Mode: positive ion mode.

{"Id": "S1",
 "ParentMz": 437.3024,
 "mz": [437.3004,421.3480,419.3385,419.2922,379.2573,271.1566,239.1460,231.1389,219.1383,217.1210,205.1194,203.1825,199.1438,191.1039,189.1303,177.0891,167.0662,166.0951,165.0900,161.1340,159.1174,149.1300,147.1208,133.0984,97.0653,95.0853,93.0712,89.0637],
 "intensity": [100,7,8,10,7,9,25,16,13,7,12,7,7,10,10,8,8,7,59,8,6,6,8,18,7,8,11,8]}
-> Best ion formula, uncertain: C27H42NaO3+. Eluted at 9.6 min.
Annotated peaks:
- 437.3004 = C27H42NaO3+ (precursor)
- 419.2922 = C27H40NaO2+
- 219.1383 = C14H19O2+
- 217.1210 = C14H17O2+
- 205.1194 = C11H18NaO2+
- 191.1039 = C10H16NaO2+
- 177.0891 = C9H14NaO2+
- 165.0900 = C10H13O2+
- 159.1174 = C12H15+
- 97.0653 = C6H9O+
- 95.0853 = C7H11+

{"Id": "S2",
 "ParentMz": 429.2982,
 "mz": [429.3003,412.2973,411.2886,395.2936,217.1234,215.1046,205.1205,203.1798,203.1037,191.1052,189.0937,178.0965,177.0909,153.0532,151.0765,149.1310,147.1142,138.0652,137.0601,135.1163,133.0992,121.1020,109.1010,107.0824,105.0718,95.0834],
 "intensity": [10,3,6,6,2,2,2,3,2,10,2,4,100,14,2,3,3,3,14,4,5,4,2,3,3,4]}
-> Best ion formula, uncertain: C27H41O4+. Eluted at 9.8 min.
Annotated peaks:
- 429.3003 = C27H41O4+ (precursor)
- 411.2886 = C27H39O3+
- 177.0909 = C11H13O2+
- 137.0601 = C8H9O2+

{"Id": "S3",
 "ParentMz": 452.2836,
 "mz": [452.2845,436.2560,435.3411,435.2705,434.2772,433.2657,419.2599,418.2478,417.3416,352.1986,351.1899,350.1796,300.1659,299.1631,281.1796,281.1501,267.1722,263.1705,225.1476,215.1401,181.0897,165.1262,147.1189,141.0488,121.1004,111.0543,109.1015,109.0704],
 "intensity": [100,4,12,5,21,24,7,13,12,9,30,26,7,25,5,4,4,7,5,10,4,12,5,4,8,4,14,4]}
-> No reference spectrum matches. Formula: undetermined. By mass alone: 109.1015 C8H13+. Eluted at 9.7 min.

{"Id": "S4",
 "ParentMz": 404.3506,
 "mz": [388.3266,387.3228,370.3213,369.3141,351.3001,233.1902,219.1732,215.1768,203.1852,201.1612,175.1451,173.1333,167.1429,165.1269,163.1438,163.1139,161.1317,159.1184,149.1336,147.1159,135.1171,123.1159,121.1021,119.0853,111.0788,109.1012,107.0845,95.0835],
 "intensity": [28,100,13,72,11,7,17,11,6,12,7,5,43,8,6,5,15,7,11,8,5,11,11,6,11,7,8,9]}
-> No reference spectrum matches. Formula: undetermined. Neutral losses: NH3 to 387.3228, H2O + NH3 to 369.3141. By mass alone: 167.1429 C11H19O+, 165.1269 C11H17O+, 163.1438 C7H19N2O2+, 147.1159 C11H15+, 119.0853 C9H11+, 109.1012 C8H13+. Eluted at 9.8 min.

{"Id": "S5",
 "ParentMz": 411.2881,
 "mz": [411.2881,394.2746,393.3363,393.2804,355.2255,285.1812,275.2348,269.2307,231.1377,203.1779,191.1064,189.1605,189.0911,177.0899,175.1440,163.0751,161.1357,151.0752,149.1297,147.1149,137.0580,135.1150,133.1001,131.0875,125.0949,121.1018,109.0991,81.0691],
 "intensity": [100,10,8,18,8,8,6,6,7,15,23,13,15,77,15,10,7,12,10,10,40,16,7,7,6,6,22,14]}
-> Best ion formula, uncertain: C27H39O3+. Eluted at 9.8 min.

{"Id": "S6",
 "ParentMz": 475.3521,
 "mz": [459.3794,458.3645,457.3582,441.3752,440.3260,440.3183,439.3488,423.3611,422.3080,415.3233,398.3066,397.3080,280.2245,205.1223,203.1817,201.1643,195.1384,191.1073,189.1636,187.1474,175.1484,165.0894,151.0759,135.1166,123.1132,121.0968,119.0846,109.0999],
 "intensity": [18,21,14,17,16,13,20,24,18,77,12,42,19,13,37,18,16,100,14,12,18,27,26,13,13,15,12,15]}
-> Best ion formula, uncertain: C28H47N2O4+. Eluted at 9.6 min.

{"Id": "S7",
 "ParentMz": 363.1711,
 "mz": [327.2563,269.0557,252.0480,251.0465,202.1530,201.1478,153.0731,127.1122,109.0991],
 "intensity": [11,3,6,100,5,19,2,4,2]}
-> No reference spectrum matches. Tentative formulas, best first: C20H28O4P+ (score 0.29, explains 43%). Eluted at 9.6 min.

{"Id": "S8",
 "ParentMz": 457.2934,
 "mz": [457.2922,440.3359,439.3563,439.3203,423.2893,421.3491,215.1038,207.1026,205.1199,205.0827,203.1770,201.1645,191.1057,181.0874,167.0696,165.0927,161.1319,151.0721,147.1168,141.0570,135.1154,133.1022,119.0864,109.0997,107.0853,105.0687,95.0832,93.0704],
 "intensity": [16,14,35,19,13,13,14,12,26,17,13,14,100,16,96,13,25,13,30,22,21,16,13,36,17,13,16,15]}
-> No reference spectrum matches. Formula: undetermined. By mass alone: 147.1168 C11H15+, 107.0853 C8H11+. Eluted at 9.8 min.

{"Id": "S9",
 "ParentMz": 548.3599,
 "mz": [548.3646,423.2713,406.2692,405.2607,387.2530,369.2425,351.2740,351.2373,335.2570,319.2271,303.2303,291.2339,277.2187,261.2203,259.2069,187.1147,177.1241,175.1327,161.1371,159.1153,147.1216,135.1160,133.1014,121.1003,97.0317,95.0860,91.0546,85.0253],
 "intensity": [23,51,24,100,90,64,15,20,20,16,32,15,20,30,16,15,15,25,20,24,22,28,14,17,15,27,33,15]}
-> Best ion formula, uncertain: C31H50NO7+. A better scan would help confirm this. Eluted at 9.7 min.
Annotated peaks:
- 423.2713 = C24H39O6+
- 406.2692 = C24H38O5+•
- 387.2530 = C24H35O4+
- 369.2425 = C24H33O3+
- 351.2740 = C18H39O6+
- 351.2373 = C17H35O7+
- 335.2570 = C21H35O3+
- 319.2271 = C20H31O3+
- 303.2303 = C20H31O2+
- 261.2203 = C18H29O+
- 175.1327 = C9H19O3+
- 95.0860 = C7H11+
- 91.0546 = C7H7+

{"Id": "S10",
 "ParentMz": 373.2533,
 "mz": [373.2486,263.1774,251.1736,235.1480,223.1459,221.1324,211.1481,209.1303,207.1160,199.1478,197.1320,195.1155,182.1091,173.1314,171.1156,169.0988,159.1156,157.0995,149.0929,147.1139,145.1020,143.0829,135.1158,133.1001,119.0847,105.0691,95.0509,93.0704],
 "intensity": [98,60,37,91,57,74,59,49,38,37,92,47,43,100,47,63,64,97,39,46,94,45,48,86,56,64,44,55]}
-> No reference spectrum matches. Formula: undetermined. By mass alone: 173.1314 C13H17+, 119.0847 C9H11+, 105.0691 C8H9+. Eluted at 9.6 min.

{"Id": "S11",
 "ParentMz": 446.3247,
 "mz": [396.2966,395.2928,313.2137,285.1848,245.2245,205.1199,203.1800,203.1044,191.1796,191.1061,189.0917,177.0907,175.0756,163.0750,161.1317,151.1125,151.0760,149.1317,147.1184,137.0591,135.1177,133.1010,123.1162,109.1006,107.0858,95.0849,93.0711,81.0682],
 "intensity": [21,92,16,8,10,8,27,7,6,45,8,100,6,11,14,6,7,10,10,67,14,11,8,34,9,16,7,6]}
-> [M+NH4]+ of C27H40O4; a weak lead is CC(C)=CC(O)C(O)C(C)=CCCC(C)=CCCC1(C)CCc2cc(O)cc(C)c2O1 or something close to it. Likely class: Prenol lipids. Eluted at 9.6 min.
Annotated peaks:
- 285.1848 = C19H25O2+
- 191.1796 = C14H23+
- 191.1061 = C12H15O2+
- 177.0907 = C11H13O2+
- 175.0756 = C11H11O2+
- 163.0750 = C10H11O2+
- 151.0760 = C9H11O2+
- 137.0591 = C8H9O2+
- 109.1006 = C8H13+
- 107.0858 = C8H11+
- 95.0849 = C7H11+

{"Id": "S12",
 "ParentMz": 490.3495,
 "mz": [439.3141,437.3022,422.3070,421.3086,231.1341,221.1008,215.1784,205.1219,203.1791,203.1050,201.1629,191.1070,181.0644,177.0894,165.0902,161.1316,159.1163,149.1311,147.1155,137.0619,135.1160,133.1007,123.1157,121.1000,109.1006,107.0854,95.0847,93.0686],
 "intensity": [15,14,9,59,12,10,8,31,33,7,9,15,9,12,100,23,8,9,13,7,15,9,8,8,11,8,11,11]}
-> Likely formula C29H44O5 ([M+NH4]+, ion C29H48NO5+). Eluted at 9.7 min.
Annotated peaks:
- 437.3022 = C29H41O3+
- 215.1784 = C16H23+
- 205.1219 = C13H17O2+
- 203.1791 = C15H23+
- 201.1629 = C15H21+
- 191.1070 = C12H15O2+
- 181.0644 = C13H9O+
- 165.0902 = C10H13O2+
- 159.1163 = C12H15+
- 109.1006 = C8H13+
- 107.0854 = C8H11+
- 95.0847 = C7H11+

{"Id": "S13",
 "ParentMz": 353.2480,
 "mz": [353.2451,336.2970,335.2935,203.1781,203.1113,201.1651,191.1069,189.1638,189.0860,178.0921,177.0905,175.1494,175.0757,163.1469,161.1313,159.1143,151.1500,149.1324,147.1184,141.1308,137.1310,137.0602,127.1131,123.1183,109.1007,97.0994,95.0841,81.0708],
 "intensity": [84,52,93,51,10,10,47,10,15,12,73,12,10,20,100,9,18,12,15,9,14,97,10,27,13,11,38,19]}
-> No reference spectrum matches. Formula: undetermined. By mass alone: 109.1007 C8H13+. Eluted at 9.7 min.

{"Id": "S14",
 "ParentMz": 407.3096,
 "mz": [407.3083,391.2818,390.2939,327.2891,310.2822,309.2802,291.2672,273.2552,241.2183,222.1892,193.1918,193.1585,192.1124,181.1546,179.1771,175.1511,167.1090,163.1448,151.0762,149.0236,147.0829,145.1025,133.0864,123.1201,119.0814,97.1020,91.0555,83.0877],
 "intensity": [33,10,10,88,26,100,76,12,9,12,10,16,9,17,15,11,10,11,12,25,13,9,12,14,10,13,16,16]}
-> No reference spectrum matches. Formula: undetermined. By mass alone: 119.0814 C4H11N2O2+. Eluted at 9.5 min.

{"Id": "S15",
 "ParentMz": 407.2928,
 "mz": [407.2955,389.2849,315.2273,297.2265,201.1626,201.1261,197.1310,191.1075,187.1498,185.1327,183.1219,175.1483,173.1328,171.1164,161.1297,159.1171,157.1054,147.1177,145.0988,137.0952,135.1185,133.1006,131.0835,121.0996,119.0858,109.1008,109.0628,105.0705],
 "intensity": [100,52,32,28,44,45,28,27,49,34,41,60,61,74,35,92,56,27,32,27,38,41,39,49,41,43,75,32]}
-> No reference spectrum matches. Formula: undetermined. By mass alone: 173.1328 C13H17+, 171.1164 C13H15+, 159.1171 C12H15+, 119.0858 C9H11+, 109.1008 C8H13+. Eluted at 9.8 min.

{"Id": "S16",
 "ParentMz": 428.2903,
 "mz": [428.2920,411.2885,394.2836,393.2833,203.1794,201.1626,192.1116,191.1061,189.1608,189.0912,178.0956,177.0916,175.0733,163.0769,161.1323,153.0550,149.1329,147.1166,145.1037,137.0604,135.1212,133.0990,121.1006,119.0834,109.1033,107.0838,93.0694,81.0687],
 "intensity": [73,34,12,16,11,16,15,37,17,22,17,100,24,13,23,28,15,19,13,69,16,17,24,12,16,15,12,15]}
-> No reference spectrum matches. Formula: undetermined. By mass alone: 147.1166 C11H15+, 93.0694 C7H9+. Eluted at 9.8 min.

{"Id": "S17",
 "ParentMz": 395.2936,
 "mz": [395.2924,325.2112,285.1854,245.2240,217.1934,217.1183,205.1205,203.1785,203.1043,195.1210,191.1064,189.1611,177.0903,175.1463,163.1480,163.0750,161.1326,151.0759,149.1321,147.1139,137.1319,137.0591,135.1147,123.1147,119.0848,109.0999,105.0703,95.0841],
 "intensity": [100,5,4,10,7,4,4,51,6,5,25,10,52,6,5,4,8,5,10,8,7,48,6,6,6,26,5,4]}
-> Best ion formula, uncertain: C27H39O2+. Likely class: Prenol lipids. May be an in-source fragment. Eluted at 9.6 min.
Annotated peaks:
- 395.2924 = C27H39O2+ (precursor)
- 285.1854 = C19H25O2+
- 203.1785 = C15H23+
- 191.1064 = C12H15O2+
- 177.0903 = C11H13O2+
- 163.1480 = C12H19+
- 163.0750 = C10H11O2+
- 151.0759 = C9H11O2+
- 137.1319 = C10H17+
- 137.0591 = C8H9O2+
- 119.0848 = C9H11+
- 109.0999 = C8H13+
- 105.0703 = C8H9+

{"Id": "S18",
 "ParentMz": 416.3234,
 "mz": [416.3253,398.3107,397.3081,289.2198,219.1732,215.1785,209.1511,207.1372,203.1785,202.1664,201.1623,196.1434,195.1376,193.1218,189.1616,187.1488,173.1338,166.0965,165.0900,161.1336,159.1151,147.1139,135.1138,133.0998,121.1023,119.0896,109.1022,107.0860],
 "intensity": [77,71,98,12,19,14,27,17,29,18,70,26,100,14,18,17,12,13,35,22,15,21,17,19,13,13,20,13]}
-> Best ion formula, uncertain: C27H43O3+. What was isolated is the M+1 isotope of that ion. Eluted at 9.7 min.

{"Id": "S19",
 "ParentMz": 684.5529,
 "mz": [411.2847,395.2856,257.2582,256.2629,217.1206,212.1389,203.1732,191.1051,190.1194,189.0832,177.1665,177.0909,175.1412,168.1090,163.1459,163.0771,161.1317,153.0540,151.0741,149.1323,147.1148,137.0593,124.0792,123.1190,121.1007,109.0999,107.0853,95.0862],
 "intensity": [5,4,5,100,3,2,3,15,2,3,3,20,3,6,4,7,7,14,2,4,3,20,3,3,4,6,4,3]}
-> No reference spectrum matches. Formula: undetermined. By mass alone: 153.0540 C8H9O3+. Eluted at 9.8 min.

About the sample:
Species: Euphorbia hirta
Acquired on: Maxis II q-TOF
Preparation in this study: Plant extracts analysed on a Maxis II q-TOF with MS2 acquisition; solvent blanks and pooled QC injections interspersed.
Dataset: Various plant parts
